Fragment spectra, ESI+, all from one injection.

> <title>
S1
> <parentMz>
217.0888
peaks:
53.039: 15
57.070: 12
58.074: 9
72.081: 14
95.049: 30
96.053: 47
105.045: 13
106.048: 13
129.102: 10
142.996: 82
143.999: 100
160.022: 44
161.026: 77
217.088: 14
Reads as magnesium adduct ion (MgC4H16N3O4Na+). It comes off at 10.3 min. Energy setting: 30.

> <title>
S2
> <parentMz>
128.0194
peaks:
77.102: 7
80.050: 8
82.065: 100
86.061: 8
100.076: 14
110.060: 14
Likely inorganic or metal-containing ion. This scan alone may not settle the call. It comes off at 10.3 min. Energy setting: 30.

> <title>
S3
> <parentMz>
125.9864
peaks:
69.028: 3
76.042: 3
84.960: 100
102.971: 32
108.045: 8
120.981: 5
Reads as calcium adduct ion (CaC3H4NO2+). It comes off at 10.3 min. Energy setting: 30.

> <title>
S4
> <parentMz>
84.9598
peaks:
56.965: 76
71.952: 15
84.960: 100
Likely inorganic or metal-containing ion. It comes off at 10.3 min. Energy setting: 30.

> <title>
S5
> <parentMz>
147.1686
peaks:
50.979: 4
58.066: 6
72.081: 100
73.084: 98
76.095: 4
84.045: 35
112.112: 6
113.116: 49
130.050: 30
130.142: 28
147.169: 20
Ion formula C7H20N3+; adduct and structure open. The selected precursor is its M+1 isotope peak. It comes off at 10.2 min. Energy setting: 30.

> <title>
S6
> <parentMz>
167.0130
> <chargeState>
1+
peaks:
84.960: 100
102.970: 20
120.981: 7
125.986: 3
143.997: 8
Likely inorganic or metal-containing ion. It comes off at 10.3 min. Energy setting: 30.

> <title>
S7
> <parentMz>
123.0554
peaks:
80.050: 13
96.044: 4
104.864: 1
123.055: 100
Main product ions: 96.044 C5H6NO+, 80.050 C5H6N+. Tentatively Nicotinamide, NC(=O)c1cccnc1 (C6H6N2O, [M+H]+). It comes off at 10.2 min. Energy setting: 30.
Ranked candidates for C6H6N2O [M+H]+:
  Nicotinamide, NC(=O)c1cccnc1 60%
  Isonicotinamide, NC(=O)c1ccncc1 19%
  something else 21%

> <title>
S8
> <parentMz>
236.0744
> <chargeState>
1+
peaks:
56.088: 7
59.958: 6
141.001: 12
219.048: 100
Ion formula probably C12H14NO2S+. It comes off at 10.3 min. Energy setting: 30.

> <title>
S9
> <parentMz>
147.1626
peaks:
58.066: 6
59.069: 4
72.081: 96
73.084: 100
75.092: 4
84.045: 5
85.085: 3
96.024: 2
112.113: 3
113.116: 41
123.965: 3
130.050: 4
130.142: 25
Fragments with one fitting formula: 58.066 C3H8N+. The spectrum may be mixed. It comes off at 10.4 min. Energy setting: 30.

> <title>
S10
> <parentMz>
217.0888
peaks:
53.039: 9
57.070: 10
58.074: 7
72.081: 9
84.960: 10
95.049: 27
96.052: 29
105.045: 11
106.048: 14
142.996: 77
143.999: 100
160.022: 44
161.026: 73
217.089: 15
Reads as magnesium adduct ion (MgC4H16N3O4Na+). It comes off at 10.4 min. Energy setting: 30.

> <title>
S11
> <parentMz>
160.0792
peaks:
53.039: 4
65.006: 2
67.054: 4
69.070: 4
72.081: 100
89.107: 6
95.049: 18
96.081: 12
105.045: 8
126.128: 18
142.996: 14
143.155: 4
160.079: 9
[M+H]+ of C7H13NOS, probably 6-methylsulfinylhexanenitrile, C[S+]([O-])CCCCCC#N. The spectrum may be mixed. It comes off at 10.3 min. Energy setting: 30.
Ranked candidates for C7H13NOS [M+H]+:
  6-methylsulfinylhexanenitrile, C[S+]([O-])CCCCCC#N 72%
  something else 28%

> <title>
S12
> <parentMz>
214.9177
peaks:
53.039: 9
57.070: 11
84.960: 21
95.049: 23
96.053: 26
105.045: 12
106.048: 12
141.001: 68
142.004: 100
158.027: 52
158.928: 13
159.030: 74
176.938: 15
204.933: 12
Likely inorganic or metal-containing ion. This scan alone may not settle the call. The spectrum may be mixed. It comes off at 10.3 min. Energy setting: 30.

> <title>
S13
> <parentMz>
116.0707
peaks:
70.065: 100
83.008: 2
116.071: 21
Likely formula C5H9NO2 ([M+H]+, ion C5H10NO2+). This scan alone may not settle the call. It comes off at 10.3 min. Energy setting: 30.
Ranked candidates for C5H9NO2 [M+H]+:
  Proline, O=C(O)C1CCCN1 32%
  Allylglycine, C=CCC(N)C(=O)O 3%
  something else 65%

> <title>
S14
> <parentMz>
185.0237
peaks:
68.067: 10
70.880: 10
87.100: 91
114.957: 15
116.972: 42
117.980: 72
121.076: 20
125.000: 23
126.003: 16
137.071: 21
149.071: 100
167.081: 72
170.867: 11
Likely inorganic or metal-containing ion. This scan alone may not settle the call. It comes off at 10.3 min. Energy setting: 30.

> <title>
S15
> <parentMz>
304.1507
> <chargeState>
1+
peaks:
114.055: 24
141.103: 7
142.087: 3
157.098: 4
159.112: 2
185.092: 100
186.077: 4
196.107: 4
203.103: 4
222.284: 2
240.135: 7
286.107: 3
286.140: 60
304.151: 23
[M+H]+ of C12H21N3O6, probably Nicotianamine, NC(CCNC(CCN1CCC1C(=O)O)C(=O)O)C(=O)O. It comes off at 10.3 min. Energy setting: 30.
Ranked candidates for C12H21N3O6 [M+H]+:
  Nicotianamine, NC(CCNC(CCN1CCC1C(=O)O)C(=O)O)C(=O)O 75%
  something else 25%

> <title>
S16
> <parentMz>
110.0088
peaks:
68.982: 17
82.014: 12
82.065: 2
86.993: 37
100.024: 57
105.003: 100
Reads as magnesium adduct ion (MgC3H4NO2+). It comes off at 10.4 min. Energy setting: 30.

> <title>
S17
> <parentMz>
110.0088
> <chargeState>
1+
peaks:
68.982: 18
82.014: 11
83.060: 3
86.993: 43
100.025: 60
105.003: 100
Reads as magnesium adduct ion (MgC3H4NO2+). It comes off at 10.3 min. Energy setting: 30.

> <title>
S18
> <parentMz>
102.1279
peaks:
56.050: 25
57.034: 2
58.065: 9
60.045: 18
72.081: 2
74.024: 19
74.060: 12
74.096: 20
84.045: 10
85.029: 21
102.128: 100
Likely formula C6H15N ([M+H]+, ion C6H16N+). The spectrum may be mixed. It comes off at 10.3 min. Energy setting: 30.

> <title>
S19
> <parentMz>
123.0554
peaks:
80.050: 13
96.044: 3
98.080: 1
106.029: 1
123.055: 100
Fragments: 96.044 C5H6NO+, 80.050 C5H6N+. [M+H]+ of C6H6N2O, probably Nicotinamide, NC(=O)c1cccnc1. Class: Pyridines and derivatives. It comes off at 10.3 min. Energy setting: 30.
Ranked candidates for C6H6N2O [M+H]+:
  Nicotinamide, NC(=O)c1cccnc1 75%
  something else 25%

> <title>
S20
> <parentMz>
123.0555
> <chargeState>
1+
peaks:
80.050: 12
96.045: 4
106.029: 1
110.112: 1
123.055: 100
[M+H]+ of C6H6N2O, probably Nicotinamide, NC(=O)c1cccnc1. Class: Pyridines and derivatives. It comes off at 10.4 min. Energy setting: 30.
Ranked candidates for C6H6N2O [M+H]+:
  Nicotinamide, NC(=O)c1cccnc1 75%
  something else 25%

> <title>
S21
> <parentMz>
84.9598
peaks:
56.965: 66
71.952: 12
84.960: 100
Likely inorganic or metal-containing ion. It comes off at 10.4 min. Energy setting: 30.

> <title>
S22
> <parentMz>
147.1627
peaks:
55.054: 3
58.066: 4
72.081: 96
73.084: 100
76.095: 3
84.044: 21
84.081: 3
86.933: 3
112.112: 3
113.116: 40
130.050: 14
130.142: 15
Not annotated. The spectrum may be mixed. It comes off at 10.3 min. Energy setting: 30.

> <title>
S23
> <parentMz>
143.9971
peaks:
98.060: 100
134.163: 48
Likely inorganic or metal-containing ion. This scan alone may not settle the call. It comes off at 10.4 min. Energy setting: 30.

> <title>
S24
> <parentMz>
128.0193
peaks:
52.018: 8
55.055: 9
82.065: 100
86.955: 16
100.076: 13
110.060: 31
Likely inorganic or metal-containing ion. This scan alone may not settle the call. It comes off at 10.4 min. Energy setting: 30.

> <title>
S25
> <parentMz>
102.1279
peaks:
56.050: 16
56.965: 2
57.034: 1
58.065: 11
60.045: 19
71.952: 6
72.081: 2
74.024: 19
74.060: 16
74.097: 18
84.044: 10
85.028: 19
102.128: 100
Ion formula C6H16N+; adduct and structure open. The spectrum may be mixed. It comes off at 10.4 min. Energy setting: 30.

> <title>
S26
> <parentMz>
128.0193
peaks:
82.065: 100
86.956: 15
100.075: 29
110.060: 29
Likely inorganic or metal-containing ion. This scan alone may not settle the call. It comes off at 10.4 min. Energy setting: 30.

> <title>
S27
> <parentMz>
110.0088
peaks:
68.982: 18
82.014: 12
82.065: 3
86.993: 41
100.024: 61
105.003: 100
Reads as magnesium adduct ion (MgC3H4NO2+). It comes off at 10.4 min. Energy setting: 30.

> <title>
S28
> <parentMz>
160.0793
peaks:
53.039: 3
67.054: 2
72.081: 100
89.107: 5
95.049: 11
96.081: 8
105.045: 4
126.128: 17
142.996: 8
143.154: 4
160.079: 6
[M+H]+ of C7H13NOS, probably 6-methylsulfinylhexanenitrile, C[S+]([O-])CCCCCC#N. The spectrum may be mixed. It comes off at 10.4 min. Energy setting: 30.
Ranked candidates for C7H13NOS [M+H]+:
  6-methylsulfinylhexanenitrile, C[S+]([O-])CCCCCC#N 72%
  something else 28%

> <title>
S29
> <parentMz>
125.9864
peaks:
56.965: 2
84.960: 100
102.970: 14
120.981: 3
Reads as calcium adduct ion (CaC3H4NO2+). It comes off at 10.3 min. Energy setting: 30.

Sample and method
Organism: Arabidopsis thaliana
MS platform: Thermo Q Exactive HF hybrid Orbitrap
Sample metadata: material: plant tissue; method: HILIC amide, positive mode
Study: Arabidopsis Nit1 knockout metabolomics
